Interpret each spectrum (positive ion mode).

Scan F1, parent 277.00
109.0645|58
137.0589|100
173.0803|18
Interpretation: Likely inorganic or metal-containing ion. This scan alone may not settle the call. RT 7.4 min.

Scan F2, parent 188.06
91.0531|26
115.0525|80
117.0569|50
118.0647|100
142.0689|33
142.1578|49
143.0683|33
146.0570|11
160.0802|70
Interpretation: Likely inorganic or metal-containing ion. This scan alone may not settle the call. RT 7.4 min.

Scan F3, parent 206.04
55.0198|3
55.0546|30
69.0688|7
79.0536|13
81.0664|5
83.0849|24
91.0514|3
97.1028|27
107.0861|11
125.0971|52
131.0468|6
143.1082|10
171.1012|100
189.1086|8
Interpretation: Likely inorganic or metal-containing ion. This scan alone may not settle the call. RT 7.4 min.

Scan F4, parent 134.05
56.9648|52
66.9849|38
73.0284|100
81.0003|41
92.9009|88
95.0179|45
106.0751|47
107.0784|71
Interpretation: Likely inorganic or metal-containing ion. This scan alone may not settle the call. RT 7.4 min.

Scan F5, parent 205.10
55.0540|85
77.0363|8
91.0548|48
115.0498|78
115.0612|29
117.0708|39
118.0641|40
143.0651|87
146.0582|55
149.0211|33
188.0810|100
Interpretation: Likely inorganic or metal-containing ion. This scan alone may not settle the call. The spectrum may be mixed. RT 7.4 min.

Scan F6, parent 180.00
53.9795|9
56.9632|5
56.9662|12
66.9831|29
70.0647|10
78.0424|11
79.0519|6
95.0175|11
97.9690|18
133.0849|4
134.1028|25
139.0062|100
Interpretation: Likely calcium adduct ion: CaC6H8N2S+. RT 7.5 min.

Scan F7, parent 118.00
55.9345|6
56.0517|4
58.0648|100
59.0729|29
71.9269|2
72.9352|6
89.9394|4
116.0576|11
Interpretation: Likely inorganic or metal-containing ion. This scan alone may not settle the call. RT 7.5 min.

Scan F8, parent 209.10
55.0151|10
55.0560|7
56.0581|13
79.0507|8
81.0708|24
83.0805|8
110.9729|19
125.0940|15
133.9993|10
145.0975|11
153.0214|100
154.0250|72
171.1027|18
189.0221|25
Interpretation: Likely inorganic or metal-containing ion. This scan alone may not settle the call. RT 7.4 min.

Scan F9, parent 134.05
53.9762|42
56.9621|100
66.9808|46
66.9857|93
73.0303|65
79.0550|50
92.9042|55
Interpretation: Likely inorganic or metal-containing ion. This scan alone may not settle the call. RT 7.4 min.

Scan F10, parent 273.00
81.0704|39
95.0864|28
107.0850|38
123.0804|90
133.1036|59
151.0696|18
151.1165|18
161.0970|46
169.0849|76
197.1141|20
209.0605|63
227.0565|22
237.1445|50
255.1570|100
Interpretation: No formula scored well. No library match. RT 7.4 min.

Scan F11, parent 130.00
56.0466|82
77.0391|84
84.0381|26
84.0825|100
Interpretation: Likely inorganic or metal-containing ion. This scan alone may not settle the call. RT 7.4 min.

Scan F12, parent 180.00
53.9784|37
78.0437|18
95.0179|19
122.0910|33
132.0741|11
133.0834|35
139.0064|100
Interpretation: Likely inorganic or metal-containing ion. This scan alone may not settle the call. RT 7.4 min.

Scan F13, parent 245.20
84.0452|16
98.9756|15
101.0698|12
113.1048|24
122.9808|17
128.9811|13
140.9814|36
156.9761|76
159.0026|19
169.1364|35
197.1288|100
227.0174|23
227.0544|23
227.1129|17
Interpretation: Likely inorganic or metal-containing ion. This scan alone may not settle the call. RT 7.4 min.

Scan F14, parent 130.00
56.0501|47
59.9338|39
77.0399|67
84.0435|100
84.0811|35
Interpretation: Likely inorganic or metal-containing ion. This scan alone may not settle the call. RT 7.5 min.

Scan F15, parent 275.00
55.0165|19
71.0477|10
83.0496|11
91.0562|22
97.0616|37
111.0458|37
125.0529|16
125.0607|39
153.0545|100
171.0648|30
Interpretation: No formula scored well. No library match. RT 7.4 min.

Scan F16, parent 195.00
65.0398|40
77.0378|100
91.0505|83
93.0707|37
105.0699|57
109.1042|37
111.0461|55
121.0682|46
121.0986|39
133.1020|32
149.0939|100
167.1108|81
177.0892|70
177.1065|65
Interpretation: No formula scored well. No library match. RT 7.5 min.

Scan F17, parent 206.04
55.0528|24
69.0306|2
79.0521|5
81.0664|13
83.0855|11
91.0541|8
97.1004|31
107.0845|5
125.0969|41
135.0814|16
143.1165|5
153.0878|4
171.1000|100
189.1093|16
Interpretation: Likely inorganic or metal-containing ion. This scan alone may not settle the call. RT 7.4 min.

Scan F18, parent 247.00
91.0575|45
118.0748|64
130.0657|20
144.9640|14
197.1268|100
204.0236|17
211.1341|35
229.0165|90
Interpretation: Likely inorganic or metal-containing ion. This scan alone may not settle the call. RT 7.4 min.

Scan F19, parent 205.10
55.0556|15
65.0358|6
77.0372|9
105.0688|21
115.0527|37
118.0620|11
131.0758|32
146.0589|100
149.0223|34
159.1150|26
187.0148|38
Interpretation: Likely inorganic or metal-containing ion. This scan alone may not settle the call. RT 7.5 min.

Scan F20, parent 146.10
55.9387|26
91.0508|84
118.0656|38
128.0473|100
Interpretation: Likely inorganic or metal-containing ion. This scan alone may not settle the call. RT 7.4 min.

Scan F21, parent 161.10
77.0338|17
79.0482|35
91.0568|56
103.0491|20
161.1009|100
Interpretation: Likely inorganic or metal-containing ion. This scan alone may not settle the call. RT 7.4 min.

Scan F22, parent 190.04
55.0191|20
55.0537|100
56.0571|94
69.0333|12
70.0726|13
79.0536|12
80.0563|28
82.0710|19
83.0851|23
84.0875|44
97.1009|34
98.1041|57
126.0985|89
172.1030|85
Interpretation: Likely inorganic or metal-containing ion. This scan alone may not settle the call. RT 7.4 min.

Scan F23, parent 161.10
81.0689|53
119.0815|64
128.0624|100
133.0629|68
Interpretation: Likely inorganic or metal-containing ion. This scan alone may not settle the call. RT 7.4 min.

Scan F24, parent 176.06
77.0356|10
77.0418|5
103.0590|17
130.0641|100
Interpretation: Likely inorganic or metal-containing ion. This scan alone may not settle the call. RT 7.4 min.

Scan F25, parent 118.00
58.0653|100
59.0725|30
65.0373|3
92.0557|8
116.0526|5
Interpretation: Likely inorganic or metal-containing ion. This scan alone may not settle the call. RT 7.4 min.

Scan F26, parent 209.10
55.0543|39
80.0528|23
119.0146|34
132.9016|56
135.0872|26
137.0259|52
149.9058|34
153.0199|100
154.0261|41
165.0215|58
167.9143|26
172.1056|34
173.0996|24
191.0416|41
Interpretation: Likely inorganic or metal-containing ion. This scan alone may not settle the call. RT 7.5 min.

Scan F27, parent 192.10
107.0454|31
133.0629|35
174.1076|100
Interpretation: Likely inorganic or metal-containing ion. This scan alone may not settle the call. RT 7.4 min.

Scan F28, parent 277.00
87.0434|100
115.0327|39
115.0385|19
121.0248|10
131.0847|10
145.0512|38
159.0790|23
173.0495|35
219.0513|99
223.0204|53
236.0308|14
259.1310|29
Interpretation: Likely inorganic or metal-containing ion. This scan alone may not settle the call. RT 7.5 min.

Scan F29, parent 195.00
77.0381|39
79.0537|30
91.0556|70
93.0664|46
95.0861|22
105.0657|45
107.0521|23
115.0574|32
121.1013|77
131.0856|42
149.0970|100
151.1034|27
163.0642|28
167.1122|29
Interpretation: No formula scored well. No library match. RT 7.4 min.

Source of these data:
Organism or sample type: Mus musculus
Mass spectrometer: ABI Sciex 5600 TripleTOF
Preparation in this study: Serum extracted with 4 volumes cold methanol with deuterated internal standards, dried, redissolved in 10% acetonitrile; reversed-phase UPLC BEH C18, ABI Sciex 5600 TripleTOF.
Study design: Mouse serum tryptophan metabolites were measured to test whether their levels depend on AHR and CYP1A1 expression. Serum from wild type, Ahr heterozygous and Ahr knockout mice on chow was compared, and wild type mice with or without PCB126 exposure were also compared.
Run details: genotype: wild type; material: serum; treatment: none (chow diet); chromatography: Reversed phase; ACQUITY UPLC BEH C18 (100 x 2.1mm,1.7um)
Title: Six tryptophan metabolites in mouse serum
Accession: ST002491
